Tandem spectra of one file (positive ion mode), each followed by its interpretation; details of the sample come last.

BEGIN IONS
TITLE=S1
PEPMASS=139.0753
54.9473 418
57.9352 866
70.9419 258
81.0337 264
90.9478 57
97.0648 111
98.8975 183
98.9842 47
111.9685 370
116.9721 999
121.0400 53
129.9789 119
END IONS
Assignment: Peaks explained: 97.0648 C6H9O+, 81.0337 C5H5O+. Best ion formula, uncertain: C8H11O2+. Some main peaks are unassigned, so the spectrum may be mixed.

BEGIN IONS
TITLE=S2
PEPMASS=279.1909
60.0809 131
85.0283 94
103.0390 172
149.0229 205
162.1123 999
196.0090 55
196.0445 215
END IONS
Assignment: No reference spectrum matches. Ranked ion formulas (unconfirmed): C12H27N2O5+ (score 0.74, explains 70%). Assuming C12H27N2O5+: peaks explained: 162.1123 C7H16NO3+, 103.0390 C4H7O3+.

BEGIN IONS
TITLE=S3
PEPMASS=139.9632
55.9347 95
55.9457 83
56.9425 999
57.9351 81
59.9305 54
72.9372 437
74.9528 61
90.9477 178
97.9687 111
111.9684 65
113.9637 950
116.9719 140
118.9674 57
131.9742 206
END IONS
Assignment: Reads as inorganic or metal-containing ion.

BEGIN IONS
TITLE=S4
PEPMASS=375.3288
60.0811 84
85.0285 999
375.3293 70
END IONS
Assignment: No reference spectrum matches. Formula: undetermined. Fragments with one fitting formula: 85.0285 C4H5O2+, 60.0811 C3H10N+.

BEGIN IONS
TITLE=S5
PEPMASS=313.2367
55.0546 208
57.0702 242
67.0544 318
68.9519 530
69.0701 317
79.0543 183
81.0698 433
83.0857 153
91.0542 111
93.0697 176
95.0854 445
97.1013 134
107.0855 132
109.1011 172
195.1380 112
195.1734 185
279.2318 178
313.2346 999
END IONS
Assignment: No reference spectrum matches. Formula: undetermined. Fragments with one fitting formula: 95.0854 C7H11+, 93.0697 C7H9+, 81.0698 C6H9+, 79.0543 C6H7+, 69.0701 C5H9+, 67.0544 C5H7+, 57.0702 C4H9+, 55.0546 C4H7+.

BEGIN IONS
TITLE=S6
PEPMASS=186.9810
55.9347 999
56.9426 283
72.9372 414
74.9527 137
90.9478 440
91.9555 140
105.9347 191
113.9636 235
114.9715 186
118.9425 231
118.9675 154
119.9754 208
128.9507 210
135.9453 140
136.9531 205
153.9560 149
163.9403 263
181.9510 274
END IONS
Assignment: Reads as inorganic or metal-containing ion.

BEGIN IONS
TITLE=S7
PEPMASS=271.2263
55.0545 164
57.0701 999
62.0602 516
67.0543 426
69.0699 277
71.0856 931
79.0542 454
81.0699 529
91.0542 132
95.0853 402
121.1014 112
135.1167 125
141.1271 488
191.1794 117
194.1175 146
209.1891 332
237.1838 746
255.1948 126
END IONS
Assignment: Assigned ions: 237.1838 C15H25O2+, 141.1271 C9H17O+, 81.0699 C6H9+, 79.0542 C6H7+, 71.0856 C5H11+, 57.0701 C4H9+. Likely formula C16H30O3 ([M+H]+, ion C16H31O3+).

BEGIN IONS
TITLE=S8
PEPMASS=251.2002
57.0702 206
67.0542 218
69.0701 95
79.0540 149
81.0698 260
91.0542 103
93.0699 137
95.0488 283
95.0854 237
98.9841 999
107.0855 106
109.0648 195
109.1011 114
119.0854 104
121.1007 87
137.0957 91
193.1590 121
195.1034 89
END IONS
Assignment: Main product ions: 95.0854 C7H11+, 95.0488 C6H7O+, 81.0698 C6H9+. Ion formula C16H27O2+; adduct and structure open.

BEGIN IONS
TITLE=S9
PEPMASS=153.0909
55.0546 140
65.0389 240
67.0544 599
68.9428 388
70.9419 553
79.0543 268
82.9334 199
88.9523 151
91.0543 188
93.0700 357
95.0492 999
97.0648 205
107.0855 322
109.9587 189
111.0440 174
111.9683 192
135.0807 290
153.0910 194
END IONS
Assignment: Fragments: 95.0492 C6H7O+, 67.0544 C5H7+. Likely formula C9H12O2 ([M+H]+, ion C9H13O2+).
Ranked candidates for C9H12O2 [M+H]+: 2-Propenyl 2,4-hexadienoate, C=CCOC(=O)C=CC=CC: 38%; prop-2-enyl 2-methylpenta-2,4-dienoate, C=CC=C(C)C(=O)OCC=C: 3%; other: 59%

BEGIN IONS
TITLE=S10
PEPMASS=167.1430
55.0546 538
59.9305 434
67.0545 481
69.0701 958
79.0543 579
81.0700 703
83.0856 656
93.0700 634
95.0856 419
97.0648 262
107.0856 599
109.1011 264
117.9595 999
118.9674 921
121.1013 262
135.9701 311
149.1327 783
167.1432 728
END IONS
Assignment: Ion formula C11H19O+; adduct and structure open.

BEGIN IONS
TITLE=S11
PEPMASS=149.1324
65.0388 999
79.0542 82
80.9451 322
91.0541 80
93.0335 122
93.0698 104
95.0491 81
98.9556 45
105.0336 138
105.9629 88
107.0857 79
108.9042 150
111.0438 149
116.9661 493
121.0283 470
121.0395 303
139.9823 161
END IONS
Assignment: Fragments: 107.0857 C8H11+, 93.0698 C7H9+, 91.0541 C7H7+, 79.0542 C6H7+, 65.0388 C5H5+. Best ion formula, uncertain: C11H17+. Some main peaks are unassigned, so the spectrum may be mixed.

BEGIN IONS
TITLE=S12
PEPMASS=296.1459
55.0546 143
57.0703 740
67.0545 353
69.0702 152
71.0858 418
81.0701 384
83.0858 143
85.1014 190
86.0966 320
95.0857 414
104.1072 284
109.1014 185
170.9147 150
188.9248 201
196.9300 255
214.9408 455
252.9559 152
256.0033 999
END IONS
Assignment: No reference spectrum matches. Formula: undetermined. Fragments with one fitting formula: 104.1072 C5H14NO+, 95.0857 C7H11+, 86.0966 C5H12N+, 85.1014 C6H13+, 81.0701 C6H9+, 71.0858 C5H11+, 67.0545 C5H7+, 57.0703 C4H9+.

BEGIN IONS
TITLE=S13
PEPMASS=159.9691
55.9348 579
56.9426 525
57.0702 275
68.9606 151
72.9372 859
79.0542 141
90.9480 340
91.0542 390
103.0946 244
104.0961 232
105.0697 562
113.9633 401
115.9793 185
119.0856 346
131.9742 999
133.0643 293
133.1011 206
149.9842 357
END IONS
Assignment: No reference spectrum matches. Formula: undetermined. Neutral losses: CO to 131.9742, CO2 to 115.9793, CH2O2 to 113.9633.

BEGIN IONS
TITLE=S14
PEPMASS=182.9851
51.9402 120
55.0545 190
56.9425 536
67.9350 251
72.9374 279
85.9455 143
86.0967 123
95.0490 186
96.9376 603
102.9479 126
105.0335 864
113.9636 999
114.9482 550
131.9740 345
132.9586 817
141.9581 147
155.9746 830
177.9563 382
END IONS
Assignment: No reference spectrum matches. Formula: undetermined. Neutral losses: HCN to 155.9746.

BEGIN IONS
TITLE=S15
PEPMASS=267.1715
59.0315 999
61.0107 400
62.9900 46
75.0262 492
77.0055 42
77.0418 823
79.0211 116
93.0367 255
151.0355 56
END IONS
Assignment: Best ion formula, uncertain: C12H28O4P+. Some main peaks are unassigned, so the spectrum may be mixed.

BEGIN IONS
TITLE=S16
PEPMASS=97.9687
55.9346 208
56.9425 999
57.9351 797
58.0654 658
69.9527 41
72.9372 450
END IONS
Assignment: Reads as inorganic or metal-containing ion.

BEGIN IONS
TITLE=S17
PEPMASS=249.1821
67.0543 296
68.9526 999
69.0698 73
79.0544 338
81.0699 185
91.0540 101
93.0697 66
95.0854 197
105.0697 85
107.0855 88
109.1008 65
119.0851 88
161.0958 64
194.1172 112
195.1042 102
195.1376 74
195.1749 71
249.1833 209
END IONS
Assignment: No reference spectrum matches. Formula: undetermined. Fragments with one fitting formula: 109.1008 C8H13+, 95.0854 C7H11+, 81.0699 C6H9+, 69.0698 C5H9+, 67.0543 C5H7+.

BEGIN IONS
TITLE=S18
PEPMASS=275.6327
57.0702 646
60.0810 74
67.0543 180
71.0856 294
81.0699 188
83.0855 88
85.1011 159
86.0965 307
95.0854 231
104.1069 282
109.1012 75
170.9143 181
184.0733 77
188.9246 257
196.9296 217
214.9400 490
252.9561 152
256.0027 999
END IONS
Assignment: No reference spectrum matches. Formula: undetermined. Fragments with one fitting formula: 71.0856 C5H11+, 67.0543 C5H7+, 60.0810 C3H10N+, 57.0702 C4H9+.

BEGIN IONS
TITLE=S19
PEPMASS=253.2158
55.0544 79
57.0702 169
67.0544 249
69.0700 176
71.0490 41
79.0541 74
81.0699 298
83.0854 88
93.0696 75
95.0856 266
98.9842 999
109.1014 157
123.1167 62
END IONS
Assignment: Fragments: 95.0856 C7H11+, 81.0699 C6H9+, 69.0700 C5H9+, 67.0544 C5H7+. Ion formula C16H29O2+; adduct and structure open.

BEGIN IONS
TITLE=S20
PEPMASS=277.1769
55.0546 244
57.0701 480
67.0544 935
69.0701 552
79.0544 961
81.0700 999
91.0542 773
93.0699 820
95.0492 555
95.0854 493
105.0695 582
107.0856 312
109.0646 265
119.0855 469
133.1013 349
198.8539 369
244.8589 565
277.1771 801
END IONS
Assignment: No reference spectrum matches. Formula: undetermined. Fragments with one fitting formula: 95.0854 C7H11+, 95.0492 C6H7O+, 93.0699 C7H9+, 81.0700 C6H9+, 79.0544 C6H7+, 69.0701 C5H9+, 67.0544 C5H7+, 57.0701 C4H9+.

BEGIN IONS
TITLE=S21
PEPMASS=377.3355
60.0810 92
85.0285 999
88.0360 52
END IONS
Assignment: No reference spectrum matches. Ranked ion formulas (unconfirmed): C20H45N2O4+ (score 0.08, explains 83%). Fragments with one fitting formula: 85.0285 C4H5O2+, 60.0810 C3H10N+.

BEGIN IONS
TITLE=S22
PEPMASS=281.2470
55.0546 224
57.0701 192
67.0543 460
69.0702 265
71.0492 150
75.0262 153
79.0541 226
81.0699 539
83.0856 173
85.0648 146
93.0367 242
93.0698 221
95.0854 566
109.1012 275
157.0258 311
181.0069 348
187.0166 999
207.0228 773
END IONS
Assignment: Fragment formulas: 109.1012 C8H13+, 95.0854 C7H11+, 81.0699 C6H9+, 79.0541 C6H7+, 69.0702 C5H9+, 67.0543 C5H7+. Ion formula C18H33O2+; adduct and structure open.

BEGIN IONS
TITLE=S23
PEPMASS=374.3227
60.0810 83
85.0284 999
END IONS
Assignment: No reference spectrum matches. Formula: undetermined. Fragments with one fitting formula: 85.0284 C4H5O2+, 60.0810 C3H10N+.

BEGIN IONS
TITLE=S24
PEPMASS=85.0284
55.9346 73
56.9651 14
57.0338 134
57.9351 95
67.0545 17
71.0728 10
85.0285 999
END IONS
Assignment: Likely formula C4H4O2 ([M+H]+, ion C4H5O2+).

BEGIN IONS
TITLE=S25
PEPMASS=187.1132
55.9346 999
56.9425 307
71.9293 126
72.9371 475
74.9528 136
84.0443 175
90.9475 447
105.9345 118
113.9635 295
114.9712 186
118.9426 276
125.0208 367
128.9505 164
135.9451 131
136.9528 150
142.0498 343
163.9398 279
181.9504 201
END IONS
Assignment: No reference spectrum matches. Formula: undetermined.
